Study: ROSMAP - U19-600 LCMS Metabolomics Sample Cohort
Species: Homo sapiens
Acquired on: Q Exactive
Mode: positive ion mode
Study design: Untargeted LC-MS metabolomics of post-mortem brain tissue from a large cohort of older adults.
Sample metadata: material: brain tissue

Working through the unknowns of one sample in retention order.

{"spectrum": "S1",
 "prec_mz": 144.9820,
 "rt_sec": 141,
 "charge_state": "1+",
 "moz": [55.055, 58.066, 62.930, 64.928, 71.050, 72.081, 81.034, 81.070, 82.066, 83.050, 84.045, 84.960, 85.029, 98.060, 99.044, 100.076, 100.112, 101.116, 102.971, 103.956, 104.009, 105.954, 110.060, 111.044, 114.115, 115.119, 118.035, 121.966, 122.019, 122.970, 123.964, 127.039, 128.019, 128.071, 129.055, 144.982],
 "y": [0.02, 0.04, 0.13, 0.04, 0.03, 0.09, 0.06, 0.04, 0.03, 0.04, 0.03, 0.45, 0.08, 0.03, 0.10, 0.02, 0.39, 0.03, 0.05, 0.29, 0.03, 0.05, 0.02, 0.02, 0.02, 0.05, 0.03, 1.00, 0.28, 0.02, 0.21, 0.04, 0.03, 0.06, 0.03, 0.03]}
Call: Likely inorganic or metal-containing ion. This scan alone may not settle the call. (p = 0.78)

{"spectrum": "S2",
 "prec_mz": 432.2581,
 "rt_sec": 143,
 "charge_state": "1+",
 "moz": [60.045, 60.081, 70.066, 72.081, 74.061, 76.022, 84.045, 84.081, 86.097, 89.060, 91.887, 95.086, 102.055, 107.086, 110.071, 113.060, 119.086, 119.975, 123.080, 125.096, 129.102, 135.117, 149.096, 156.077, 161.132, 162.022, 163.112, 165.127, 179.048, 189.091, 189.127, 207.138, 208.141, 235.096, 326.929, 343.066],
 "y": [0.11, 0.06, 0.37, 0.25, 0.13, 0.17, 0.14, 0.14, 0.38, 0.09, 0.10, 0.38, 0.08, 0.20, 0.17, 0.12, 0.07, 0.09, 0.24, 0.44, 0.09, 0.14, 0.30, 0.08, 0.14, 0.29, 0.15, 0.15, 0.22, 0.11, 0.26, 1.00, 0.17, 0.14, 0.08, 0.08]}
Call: Best ion formula, uncertain: C21H38NO8+. (p = 0.69)

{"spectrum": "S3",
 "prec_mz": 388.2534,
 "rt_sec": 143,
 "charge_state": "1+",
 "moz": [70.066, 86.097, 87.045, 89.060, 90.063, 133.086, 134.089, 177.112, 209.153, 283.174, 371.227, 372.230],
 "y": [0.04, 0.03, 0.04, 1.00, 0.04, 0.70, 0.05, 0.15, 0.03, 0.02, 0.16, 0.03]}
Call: Neutral losses: NH3 to 371.227. [M+NH4]+ of C16H34O9, probably Octaethylene glycol, OCCOCCOCCOCCOCCOCCOCCOCCO. Likely class: Organooxygen compounds. (p = 0.89).
Chance of each structure for C16H34O9 [M+NH4]+: Octaethylene glycol, OCCOCCOCCOCCOCCOCCOCCOCCO (89%); not listed (11%)

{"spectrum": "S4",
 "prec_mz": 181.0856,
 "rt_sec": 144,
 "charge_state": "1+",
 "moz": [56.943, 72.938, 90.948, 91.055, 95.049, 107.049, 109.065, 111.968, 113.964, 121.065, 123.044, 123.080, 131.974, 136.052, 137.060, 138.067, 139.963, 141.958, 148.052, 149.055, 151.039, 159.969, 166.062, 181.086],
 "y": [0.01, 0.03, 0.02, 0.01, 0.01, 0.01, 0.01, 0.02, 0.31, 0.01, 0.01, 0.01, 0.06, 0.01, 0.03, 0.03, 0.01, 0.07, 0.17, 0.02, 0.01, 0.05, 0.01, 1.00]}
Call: Ion C10H13O3+, likely [M+H]+ of C10H12O3; structure open.

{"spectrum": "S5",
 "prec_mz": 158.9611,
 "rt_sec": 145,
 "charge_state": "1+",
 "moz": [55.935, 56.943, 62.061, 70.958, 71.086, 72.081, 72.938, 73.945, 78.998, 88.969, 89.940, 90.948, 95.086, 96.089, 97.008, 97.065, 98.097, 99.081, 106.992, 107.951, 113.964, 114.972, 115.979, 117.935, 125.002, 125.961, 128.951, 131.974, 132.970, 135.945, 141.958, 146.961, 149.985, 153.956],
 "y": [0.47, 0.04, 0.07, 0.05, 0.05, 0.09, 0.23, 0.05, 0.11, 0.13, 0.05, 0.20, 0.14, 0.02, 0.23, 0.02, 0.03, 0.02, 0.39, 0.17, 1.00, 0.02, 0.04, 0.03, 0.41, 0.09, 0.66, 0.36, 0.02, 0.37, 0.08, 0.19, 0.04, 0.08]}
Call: Likely inorganic or metal-containing ion. (p = 0.80)

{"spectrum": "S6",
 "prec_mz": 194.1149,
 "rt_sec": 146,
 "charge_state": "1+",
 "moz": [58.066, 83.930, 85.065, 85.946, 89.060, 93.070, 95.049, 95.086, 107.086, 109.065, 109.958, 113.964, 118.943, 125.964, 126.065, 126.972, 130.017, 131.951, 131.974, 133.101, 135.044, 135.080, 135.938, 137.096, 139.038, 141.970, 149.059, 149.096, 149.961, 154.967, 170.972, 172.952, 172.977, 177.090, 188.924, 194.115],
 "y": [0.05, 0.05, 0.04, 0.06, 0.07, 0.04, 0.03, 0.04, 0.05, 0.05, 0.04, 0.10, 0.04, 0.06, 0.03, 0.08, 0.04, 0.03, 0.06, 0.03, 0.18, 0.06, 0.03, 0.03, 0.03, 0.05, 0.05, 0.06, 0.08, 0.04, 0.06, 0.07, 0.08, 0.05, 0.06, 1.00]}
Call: Likely inorganic or metal-containing ion. This scan alone may not settle the call. (p = 0.78)

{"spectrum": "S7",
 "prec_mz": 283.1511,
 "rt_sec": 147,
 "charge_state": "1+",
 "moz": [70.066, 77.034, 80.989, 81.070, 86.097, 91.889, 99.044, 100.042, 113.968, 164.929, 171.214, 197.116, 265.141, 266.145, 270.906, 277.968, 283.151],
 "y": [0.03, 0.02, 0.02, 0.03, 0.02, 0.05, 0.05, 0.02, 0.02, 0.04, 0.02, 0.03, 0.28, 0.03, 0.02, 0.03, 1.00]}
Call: Neutral losses: H2O to 265.141. By mass alone: 99.044 C5H7O2+, 86.097 C5H12N+, 81.070 C6H9+.

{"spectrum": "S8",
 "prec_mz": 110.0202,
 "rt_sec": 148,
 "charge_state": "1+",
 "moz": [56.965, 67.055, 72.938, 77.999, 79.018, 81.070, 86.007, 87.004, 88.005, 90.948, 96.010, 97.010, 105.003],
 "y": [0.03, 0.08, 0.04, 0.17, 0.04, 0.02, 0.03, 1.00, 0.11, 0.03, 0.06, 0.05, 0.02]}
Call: Probably not a sample metabolite as such: magnesium adduct ion, MgC2H4N3O+. This scan alone may not settle the call. (p = 0.89)

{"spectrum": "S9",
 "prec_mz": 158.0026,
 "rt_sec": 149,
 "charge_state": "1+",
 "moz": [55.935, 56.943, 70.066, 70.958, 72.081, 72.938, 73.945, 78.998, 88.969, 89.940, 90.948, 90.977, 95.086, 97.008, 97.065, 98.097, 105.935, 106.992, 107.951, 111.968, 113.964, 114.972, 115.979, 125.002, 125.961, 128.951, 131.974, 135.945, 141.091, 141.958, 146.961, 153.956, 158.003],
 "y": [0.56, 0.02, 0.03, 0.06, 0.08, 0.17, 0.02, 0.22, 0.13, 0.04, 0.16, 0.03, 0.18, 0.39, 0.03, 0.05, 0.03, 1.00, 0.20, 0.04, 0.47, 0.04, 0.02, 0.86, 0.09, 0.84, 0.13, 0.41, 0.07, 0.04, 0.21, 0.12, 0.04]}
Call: Probably not a sample metabolite as such: iron adduct ion, FeC5H10O2+. This scan alone may not settle the call. (p = 0.95)

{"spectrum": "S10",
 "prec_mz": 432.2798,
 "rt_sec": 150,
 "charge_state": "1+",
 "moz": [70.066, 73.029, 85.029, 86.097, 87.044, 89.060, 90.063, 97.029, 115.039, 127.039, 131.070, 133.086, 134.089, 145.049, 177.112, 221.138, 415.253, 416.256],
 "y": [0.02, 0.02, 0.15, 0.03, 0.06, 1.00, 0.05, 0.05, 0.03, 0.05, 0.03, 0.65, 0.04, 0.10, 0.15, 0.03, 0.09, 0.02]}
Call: [M+NH4]+ of C18H38O10, probably Nonaethylene glycol, OCCOCCOCCOCCOCCOCCOCCOCCOCCO. Likely class: Organooxygen compounds. (p = 0.85).
Chance of each structure for C18H38O10 [M+NH4]+: Nonaethylene glycol, OCCOCCOCCOCCOCCOCCOCCOCCOCCO (85%); not listed (15%)

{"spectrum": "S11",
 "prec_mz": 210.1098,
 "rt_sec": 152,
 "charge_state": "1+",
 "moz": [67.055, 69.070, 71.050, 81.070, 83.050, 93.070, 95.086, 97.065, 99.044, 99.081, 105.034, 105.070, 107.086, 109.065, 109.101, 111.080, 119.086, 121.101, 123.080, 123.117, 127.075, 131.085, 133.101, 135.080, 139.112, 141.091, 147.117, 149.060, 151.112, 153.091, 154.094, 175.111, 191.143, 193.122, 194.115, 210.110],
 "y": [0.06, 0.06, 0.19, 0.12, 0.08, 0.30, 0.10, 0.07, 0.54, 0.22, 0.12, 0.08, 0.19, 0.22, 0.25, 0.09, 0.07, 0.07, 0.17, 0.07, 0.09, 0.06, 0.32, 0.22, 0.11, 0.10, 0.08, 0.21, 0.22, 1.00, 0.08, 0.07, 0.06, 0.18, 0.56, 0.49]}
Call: Best ion formula, uncertain: C9H17NNaO3+. Another ion of the same compound would help confirm this. (p = 0.87)

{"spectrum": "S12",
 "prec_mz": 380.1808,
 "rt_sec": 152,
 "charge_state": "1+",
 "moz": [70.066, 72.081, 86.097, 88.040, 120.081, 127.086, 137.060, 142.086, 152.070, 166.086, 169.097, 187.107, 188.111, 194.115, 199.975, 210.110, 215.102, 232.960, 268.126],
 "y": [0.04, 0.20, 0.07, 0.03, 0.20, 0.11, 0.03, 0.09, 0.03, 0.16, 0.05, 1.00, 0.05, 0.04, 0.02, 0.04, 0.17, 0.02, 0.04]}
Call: Tentatively Asp-Val-Phe, CC(C)C(NC(=O)C(N)CC(=O)O)C(=O)NC(Cc1ccccc1)C(=O)O or a related isomer (C18H25N3O6, [M+H]+). Likely class: Polypeptides. (p = 0.67).
Chance of each structure for C18H25N3O6 [M+H]+: Asp-Val-Phe, CC(C)C(NC(=O)C(N)CC(=O)O)C(=O)NC(Cc1ccccc1)C(=O)O (67%); not listed (33%)

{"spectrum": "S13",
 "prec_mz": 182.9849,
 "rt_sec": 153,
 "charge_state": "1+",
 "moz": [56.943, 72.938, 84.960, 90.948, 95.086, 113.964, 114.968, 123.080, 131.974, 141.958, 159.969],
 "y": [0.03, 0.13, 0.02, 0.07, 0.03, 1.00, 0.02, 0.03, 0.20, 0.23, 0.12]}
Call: Likely inorganic or metal-containing ion. (p = 0.80)

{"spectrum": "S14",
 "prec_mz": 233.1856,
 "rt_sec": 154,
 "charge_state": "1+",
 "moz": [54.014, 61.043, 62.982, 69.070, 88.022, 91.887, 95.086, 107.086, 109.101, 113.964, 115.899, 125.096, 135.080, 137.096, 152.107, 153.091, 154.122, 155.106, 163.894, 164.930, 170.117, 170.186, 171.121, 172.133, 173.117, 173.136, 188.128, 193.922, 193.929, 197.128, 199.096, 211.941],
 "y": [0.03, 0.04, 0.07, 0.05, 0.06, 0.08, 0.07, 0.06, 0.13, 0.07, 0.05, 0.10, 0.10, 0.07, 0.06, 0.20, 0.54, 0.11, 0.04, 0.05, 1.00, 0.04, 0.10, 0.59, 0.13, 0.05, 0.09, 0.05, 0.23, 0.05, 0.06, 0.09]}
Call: Best ion formula, uncertain: C11H25N2O3+. Another ion of the same compound would help confirm this. (p = 0.88)

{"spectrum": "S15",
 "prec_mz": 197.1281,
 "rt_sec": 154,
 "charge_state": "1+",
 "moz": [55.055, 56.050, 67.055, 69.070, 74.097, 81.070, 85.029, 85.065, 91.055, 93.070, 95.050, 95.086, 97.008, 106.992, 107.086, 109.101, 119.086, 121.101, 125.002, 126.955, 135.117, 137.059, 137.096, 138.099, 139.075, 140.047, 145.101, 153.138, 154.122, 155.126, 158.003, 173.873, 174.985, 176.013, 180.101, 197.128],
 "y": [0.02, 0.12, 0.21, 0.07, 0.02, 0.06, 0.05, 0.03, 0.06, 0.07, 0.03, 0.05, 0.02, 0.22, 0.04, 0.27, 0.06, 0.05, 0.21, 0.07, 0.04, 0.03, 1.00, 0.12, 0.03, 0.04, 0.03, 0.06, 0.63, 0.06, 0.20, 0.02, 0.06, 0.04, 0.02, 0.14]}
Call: Neutral losses: HNCO to 154.122. Best ion formula, uncertain: C10H17N2O2+. (p = 0.76)

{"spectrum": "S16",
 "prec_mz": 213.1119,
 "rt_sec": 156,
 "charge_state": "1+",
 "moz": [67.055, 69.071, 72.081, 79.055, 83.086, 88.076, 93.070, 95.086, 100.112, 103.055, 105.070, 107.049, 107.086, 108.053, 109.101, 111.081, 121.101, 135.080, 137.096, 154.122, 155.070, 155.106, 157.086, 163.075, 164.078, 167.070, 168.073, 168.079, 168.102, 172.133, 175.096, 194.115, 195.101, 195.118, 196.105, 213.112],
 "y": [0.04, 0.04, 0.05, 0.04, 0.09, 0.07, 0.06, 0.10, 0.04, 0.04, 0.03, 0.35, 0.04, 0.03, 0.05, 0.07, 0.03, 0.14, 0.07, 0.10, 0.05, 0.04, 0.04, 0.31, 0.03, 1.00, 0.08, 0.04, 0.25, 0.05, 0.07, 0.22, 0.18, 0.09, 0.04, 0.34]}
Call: Neutral losses: H2O to 195.101, C2H6O to 167.070. [M+H]+ of C11H16O4; best candidate, uncertain: 4-(3-hydroxypropyl)-2,6-dimethoxyphenol, COc1cc(CCCO)cc(OC)c1O. Likely class: Phenols. (p = 0.62).
Chance of each structure for C11H16O4 [M+H]+: 4-(3-hydroxypropyl)-2,6-dimethoxyphenol, COc1cc(CCCO)cc(OC)c1O (62%); not listed (38%)
